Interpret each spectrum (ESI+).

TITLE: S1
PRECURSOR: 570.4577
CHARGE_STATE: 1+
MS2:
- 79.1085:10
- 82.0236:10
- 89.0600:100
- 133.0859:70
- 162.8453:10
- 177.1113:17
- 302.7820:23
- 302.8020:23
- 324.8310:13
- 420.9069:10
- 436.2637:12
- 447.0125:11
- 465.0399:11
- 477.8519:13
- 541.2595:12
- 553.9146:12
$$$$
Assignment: No confident match or formula. RT 0.0 min. CE 30.

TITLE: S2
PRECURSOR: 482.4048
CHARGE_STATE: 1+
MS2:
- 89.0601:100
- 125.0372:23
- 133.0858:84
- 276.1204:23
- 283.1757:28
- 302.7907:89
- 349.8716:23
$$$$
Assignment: Ion formula probably C25H56NO7+. This spectrum alone may not be enough to confirm it. Confidence 0.82. RT 0.0 min. CE 30.
Chance of each structure for C25H52O7 [M+NH4]+: CCCCCCCCCCCCCOCCOCCOCCOCCOCCOCCO 0.18; CCCCCCCCCCCC(C)OCCOCCOCCOCCOCCOCCO (in silico) 0.04; not listed 0.78
Peak formulas, by exact mass: m/z 283.1757 C12H27O7+ (C13H29N lost)

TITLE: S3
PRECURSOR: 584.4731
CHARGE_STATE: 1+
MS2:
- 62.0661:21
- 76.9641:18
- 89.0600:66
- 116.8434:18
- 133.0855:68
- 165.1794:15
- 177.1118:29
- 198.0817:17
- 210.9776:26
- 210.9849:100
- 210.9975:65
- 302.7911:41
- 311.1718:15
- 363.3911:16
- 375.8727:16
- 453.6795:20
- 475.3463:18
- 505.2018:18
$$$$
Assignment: Ion formula probably C30H66NO9+. This scan alone may not settle the call. Some main peaks are unassigned, so the spectrum may be mixed. RT 0.0 min. CE 30.

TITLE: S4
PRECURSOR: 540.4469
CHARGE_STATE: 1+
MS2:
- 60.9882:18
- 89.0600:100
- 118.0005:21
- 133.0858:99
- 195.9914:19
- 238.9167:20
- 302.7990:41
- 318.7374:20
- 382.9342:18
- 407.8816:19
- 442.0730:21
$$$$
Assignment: No annotation. RT 0.0 min. CE 30.

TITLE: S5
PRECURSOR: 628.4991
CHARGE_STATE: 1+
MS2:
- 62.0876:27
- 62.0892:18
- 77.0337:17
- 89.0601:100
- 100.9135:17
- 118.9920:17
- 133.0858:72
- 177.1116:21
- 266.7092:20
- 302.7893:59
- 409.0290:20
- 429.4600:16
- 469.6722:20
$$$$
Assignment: Ion formula probably C32H70NO10+. This spectrum alone may not be enough to confirm it. Some main peaks are unassigned, so the spectrum may be mixed. RT 0.0 min. CE 30.

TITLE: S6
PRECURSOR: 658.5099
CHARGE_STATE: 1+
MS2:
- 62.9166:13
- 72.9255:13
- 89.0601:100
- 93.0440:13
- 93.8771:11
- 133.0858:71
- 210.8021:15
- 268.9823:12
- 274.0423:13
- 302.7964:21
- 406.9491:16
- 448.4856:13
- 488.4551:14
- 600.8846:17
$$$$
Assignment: Likely formula C33H68O11 ([M+NH4]+, ion C33H72NO11+). Class: Organooxygen compounds. This scan alone may not settle the call. Confidence 0.87. RT 0.0 min. CE 30.
Chance of each structure for C33H68O11 [M+NH4]+: C13-Alcohol-10-ethoxylate, CCCCCCCCCCCCCOCCOCCOCCOCCOCCOCCOCCOCCOCCOCCO 0.30; CC(C)CCCCCCCCCCOCCOCCOCCOCCOCCOCCOCCOCCOCCOCCO 0.03; not listed 0.67
Peak formulas, by exact mass: m/z 133.0858 C6H13O3+; m/z 89.0601 C4H9O2+

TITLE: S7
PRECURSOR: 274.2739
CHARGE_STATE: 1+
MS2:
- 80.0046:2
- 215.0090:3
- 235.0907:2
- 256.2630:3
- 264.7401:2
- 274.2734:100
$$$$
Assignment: Ion formula probably C16H36NO2+. RT 0.0 min. CE 30.

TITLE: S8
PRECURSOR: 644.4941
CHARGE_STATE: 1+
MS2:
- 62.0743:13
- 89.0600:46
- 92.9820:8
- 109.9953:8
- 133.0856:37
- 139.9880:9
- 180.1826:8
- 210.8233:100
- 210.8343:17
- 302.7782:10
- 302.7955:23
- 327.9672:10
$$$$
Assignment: Ion formula probably C32H70NO11+. This scan alone may not settle the call. Some main peaks are unassigned, so the spectrum may be mixed. RT 0.0 min. CE 30.

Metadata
Mass spectrometer: Thermo Q Exactive HF-X Orbitrap
Study design: Hep3B liver cells expressing wild type or I148M mutant PNPLA3 were grown with or without oleic acid to study effects on the cellular lipidome. The design crosses genotype with oleic acid supplementation, with three biological replicates and technical injections each.
Run details: run type: pooled QC; method: data-dependent MS2, positive mode; chromatography: Reversed phase; Thermo Accucore C30 (150 x 2.1mm,2.6um); material: Hep3B Cells
Data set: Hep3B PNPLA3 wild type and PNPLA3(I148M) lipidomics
